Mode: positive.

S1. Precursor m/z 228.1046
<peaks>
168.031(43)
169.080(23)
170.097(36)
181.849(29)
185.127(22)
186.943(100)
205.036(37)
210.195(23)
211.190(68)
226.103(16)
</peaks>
Ion formula probably C11H18NO2S+. This scan alone may not settle the call. Some main peaks are unassigned, so the spectrum may be mixed. Observed at 33.1 min.

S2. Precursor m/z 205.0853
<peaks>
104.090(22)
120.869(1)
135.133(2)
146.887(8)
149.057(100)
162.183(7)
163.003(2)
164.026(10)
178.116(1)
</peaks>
Ion formula C12H13O3+; adduct and structure open. This scan alone may not settle the call. Some main peaks are unassigned, so the spectrum may be mixed. Observed at 33.1 min.

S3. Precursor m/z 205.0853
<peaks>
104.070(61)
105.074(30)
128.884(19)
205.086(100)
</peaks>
Ion formula C12H13O3+; adduct and structure open. This scan alone may not settle the call. Observed at 33.3 min.

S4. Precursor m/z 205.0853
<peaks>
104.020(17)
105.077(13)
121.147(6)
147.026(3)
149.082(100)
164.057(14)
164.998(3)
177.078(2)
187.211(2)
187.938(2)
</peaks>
Ion formula probably C12H13O3+. This scan alone may not settle the call. Some main peaks are unassigned, so the spectrum may be mixed. Observed at 33.3 min.

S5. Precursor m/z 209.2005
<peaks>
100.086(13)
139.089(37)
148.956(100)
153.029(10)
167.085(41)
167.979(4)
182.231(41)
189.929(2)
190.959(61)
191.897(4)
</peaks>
No annotation. Observed at 33.4 min.

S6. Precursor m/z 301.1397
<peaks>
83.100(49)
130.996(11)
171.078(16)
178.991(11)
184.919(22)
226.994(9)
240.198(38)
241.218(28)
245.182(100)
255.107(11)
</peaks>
Ion formula probably C16H22NaO4+. This scan alone may not settle the call. Observed at 33.4 min.

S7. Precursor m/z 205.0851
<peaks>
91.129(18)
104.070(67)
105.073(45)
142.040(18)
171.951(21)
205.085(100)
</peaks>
Ion formula probably C12H13O3+. This scan alone may not settle the call. Observed at 33.4 min.

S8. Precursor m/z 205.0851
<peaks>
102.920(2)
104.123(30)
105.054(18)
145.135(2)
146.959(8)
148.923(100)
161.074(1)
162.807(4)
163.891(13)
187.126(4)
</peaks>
Ion formula probably C12H13O3+. This scan alone may not settle the call. Some main peaks are unassigned, so the spectrum may be mixed. Observed at 33.4 min.

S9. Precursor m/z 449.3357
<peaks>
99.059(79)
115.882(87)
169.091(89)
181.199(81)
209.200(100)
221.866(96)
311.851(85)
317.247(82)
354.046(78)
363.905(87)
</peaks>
Ion formula probably C26H45N2O4+. Observed at 33.5 min.

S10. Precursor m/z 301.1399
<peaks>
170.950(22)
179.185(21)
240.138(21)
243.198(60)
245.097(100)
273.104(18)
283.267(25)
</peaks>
Ion formula probably C16H22NaO4+. This scan alone may not settle the call. Observed at 33.6 min.

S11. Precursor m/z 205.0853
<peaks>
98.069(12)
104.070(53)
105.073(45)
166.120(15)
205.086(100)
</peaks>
Ion formula probably C12H13O3+. This scan alone may not settle the call. Observed at 33.6 min.

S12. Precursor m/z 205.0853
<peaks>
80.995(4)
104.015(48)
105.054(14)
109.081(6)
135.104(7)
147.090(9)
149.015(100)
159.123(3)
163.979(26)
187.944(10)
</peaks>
Ion formula probably C12H13O3+. This scan alone may not settle the call. Some main peaks are unassigned, so the spectrum may be mixed. Observed at 33.6 min.

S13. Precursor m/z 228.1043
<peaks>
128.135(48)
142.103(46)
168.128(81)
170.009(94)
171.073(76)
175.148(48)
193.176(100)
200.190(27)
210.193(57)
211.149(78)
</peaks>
Ion formula probably C11H18NO2S+. This scan alone may not settle the call. Some main peaks are unassigned, so the spectrum may be mixed. Observed at 33.7 min.

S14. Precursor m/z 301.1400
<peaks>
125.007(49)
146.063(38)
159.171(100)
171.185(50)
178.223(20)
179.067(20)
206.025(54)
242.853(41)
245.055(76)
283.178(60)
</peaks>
Ion formula probably C16H22NaO4+. This scan alone may not settle the call. Observed at 33.7 min.

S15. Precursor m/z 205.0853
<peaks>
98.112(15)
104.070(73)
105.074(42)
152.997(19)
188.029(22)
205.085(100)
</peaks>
Ion formula probably C12H13O3+. This scan alone may not settle the call. Observed at 33.7 min.

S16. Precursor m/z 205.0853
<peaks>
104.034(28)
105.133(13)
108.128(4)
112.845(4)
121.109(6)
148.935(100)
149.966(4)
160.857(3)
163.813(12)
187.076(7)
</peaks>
Ion formula probably C12H13O3+. This scan alone may not settle the call. Some main peaks are unassigned, so the spectrum may be mixed. Observed at 33.7 min.

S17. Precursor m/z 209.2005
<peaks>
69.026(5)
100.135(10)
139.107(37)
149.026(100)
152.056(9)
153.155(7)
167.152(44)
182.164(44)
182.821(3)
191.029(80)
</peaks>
Likely siloxane background ion. This scan alone may not settle the call. Observed at 33.8 min.

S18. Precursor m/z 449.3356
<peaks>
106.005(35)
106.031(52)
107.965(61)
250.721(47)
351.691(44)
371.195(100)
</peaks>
Ion formula probably C26H45N2O4+. This scan alone may not settle the call. Observed at 33.8 min.

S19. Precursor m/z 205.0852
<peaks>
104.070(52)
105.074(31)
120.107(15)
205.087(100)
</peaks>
Ion formula probably C12H13O3+. This scan alone may not settle the call. Observed at 33.9 min.

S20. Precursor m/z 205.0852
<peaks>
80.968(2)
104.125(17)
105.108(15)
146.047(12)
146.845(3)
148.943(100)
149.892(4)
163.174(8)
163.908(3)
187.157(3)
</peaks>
Ion formula probably C12H13O3+. This scan alone may not settle the call. Some main peaks are unassigned, so the spectrum may be mixed. Observed at 33.9 min.

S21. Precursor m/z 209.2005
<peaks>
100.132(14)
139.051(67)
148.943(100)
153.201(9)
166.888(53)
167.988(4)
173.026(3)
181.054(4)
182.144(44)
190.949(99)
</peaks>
Likely siloxane background ion. This scan alone may not settle the call. Observed at 34.0 min.

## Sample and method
Source: Homo sapiens
MS platform: LTQ Velos ETD
Preparation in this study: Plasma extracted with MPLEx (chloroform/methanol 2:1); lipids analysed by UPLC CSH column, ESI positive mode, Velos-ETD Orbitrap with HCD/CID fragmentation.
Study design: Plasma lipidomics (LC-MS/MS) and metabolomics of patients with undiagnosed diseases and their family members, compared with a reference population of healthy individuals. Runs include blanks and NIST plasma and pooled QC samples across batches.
Method: LC-MS/MS lipidomics, positive mode
Clinical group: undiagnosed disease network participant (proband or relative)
Material: blood plasma
Project: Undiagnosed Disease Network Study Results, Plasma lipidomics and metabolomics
